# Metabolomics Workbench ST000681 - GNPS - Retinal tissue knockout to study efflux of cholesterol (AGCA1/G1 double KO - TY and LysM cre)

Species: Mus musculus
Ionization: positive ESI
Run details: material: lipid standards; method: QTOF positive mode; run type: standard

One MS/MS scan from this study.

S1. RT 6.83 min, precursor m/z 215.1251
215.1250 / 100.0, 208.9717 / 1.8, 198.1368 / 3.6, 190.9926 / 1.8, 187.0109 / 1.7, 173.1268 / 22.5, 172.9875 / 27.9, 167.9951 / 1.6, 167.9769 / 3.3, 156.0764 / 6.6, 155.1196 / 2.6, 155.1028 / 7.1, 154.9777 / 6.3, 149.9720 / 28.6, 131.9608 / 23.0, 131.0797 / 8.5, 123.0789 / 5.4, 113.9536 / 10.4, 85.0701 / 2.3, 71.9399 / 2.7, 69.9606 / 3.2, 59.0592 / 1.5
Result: Mass differences fit C2H4O2 to 155.1028. Small ions: 156.0764 C6H10N3O2+.
